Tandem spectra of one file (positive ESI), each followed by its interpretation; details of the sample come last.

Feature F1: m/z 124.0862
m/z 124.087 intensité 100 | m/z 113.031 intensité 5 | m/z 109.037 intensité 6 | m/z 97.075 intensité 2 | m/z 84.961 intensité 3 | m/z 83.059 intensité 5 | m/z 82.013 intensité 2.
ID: The ion is C6H10N3+. A better scan would help confirm this. Observed at 573 s.

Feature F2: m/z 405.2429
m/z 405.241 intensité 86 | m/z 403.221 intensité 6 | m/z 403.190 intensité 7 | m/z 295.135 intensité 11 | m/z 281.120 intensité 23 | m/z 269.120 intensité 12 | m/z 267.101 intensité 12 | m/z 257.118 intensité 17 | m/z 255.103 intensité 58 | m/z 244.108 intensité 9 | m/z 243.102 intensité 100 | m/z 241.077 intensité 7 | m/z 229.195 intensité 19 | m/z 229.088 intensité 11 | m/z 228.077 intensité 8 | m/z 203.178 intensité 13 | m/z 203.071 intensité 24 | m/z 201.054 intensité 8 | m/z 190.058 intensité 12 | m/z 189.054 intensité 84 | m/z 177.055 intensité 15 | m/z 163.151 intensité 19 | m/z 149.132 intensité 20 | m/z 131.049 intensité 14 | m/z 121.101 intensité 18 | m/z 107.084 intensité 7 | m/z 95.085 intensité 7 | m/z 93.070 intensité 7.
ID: Ranked ion formulas (unconfirmed): C27H33O3+ 0.70. Assuming C27H33O3+: main product ions: 295.135 C19H19O3+, 281.120 C18H17O3+, 267.101 C17H15O3+, 257.118 C16H17O3+, 255.103 C16H15O3+, 243.102 C15H15O3+, 229.195 C17H25+, 229.088 C14H13O3+, 203.178 C15H23+, 203.071 C12H11O3+, 201.054 C12H9O3+, 189.054 C11H9O3+, 177.055 C10H9O3+, 149.132 C11H17+, 131.049 C9H7O+, 121.101 C9H13+, 95.085 C7H11+, 93.070 C7H9+. Observed at 579 s.

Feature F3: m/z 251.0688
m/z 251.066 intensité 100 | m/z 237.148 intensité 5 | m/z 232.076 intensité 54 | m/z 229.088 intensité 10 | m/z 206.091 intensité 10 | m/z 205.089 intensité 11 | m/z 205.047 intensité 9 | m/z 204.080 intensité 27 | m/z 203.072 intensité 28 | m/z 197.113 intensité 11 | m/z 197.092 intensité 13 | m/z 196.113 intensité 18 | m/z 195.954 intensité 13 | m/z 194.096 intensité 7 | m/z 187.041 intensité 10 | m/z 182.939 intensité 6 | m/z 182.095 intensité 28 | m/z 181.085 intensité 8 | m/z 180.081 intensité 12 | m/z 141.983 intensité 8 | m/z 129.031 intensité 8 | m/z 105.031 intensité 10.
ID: Tentative composition C14H12NaO3+. Another ion of the same compound would help confirm this. Some main peaks are unassigned, so the spectrum may be mixed. Observed at 573 s.

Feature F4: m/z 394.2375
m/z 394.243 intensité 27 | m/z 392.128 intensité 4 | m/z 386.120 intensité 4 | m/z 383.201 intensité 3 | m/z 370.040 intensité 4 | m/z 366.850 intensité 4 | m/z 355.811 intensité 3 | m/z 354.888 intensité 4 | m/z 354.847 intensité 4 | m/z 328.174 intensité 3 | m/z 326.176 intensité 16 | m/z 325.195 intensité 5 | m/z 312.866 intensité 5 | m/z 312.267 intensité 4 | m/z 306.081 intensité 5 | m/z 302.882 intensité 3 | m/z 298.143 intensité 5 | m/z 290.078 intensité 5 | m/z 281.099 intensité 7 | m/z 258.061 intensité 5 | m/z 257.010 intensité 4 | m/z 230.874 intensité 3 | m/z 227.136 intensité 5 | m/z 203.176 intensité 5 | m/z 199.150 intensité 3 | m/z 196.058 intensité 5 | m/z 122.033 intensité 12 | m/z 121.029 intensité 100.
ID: Tentative composition C25H32NO3+. Estimated probability 0.57. Observed at 584 s.
Annotated peaks: 121.029 C7H5O2+; 298.143 C18H20NO3+ (loss of C7H12); 326.176 C20H24NO3+ (loss of C5H8)

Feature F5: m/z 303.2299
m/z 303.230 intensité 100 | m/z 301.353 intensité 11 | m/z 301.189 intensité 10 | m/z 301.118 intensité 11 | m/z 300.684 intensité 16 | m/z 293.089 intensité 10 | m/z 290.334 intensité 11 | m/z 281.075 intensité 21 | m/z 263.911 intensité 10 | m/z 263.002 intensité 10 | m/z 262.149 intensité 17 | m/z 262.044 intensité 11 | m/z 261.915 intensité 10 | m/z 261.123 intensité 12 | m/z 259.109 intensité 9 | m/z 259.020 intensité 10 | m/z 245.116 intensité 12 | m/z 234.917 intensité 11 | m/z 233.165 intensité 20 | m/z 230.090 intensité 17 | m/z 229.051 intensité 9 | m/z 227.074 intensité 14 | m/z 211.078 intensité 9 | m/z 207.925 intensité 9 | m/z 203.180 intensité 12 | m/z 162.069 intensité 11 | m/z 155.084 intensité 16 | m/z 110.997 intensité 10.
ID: The ion is C18H32NaO2+. Another ion of the same compound would help confirm this. Some main peaks are unassigned, so the spectrum may be mixed. Observed at 574 s.

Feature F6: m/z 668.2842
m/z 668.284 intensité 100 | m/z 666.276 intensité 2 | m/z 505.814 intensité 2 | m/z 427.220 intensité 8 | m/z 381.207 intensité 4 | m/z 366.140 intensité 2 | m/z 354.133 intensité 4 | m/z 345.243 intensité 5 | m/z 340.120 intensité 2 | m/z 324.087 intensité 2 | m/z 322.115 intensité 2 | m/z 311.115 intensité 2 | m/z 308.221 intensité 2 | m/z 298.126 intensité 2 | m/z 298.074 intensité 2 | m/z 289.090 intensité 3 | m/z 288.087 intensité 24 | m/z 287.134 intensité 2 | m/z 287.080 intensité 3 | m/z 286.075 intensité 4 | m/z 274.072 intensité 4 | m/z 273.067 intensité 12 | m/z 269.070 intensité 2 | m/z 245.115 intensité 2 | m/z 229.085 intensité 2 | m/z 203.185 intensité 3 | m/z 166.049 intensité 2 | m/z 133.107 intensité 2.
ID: C39H42NO9+; most likely C39H41NO9 as [M+H]+. No structure assigned. A better scan would help confirm this. Estimated probability 0.85. Observed at 579 s.
Annotated peaks: 166.049 C8H8NO3+; 229.085 C14H13O3+; 287.134 C10H23O9+; 288.087 C15H14NO5+; 308.221 C18H30NO3+; 311.115 C15H19O7+; 322.115 C12H20NO9+; 324.087 C18H14NO5+; 340.120 C19H18NO5+; 345.243 C22H33O3+; 354.133 C20H20NO5+; 381.207 C24H29O4+; 668.284 C39H42NO9+ precursor
Possible structures for C39H41NO9 [M+H]+ (probability): 0.15 C=CC(C)(C)c1cc2c(O)c3c(c(C(C)(C)C=C)c2oc1=O)OC(C)(C)CC3c1c(OC)cc(O)c2c(=O)c3ccc(O)c(OC)c3[nH]c12; 0.85 not listed

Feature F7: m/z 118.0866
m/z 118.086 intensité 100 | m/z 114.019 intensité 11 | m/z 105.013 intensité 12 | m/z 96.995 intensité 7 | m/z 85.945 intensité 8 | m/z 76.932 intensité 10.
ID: Tentative composition C5H12NO2+. Observed at 582 s.

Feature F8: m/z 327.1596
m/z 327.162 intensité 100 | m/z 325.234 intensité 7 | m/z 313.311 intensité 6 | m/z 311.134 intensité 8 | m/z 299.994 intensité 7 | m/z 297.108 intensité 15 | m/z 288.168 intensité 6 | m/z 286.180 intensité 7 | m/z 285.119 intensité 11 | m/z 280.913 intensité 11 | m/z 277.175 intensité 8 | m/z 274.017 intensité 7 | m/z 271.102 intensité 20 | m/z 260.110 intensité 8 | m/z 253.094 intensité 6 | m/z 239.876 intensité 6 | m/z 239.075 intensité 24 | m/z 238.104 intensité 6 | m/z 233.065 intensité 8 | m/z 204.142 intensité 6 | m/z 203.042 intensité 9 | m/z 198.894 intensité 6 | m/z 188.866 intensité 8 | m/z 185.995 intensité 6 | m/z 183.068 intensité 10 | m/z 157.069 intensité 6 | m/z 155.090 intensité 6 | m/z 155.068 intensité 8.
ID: The ion is C20H23O4+. A better scan would help confirm this. Observed at 574 s.

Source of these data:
Species: Citrus sinensis
Acquired on: maXis 4G
Preparation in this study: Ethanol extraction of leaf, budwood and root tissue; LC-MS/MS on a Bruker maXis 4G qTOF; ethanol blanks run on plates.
Sample: setting: orchard grove; disease rating: 4; health: Sick; strain: Parson Brown scion; extract: ethanol; genotype: rootstock Sour Orange; material: Roots
Project: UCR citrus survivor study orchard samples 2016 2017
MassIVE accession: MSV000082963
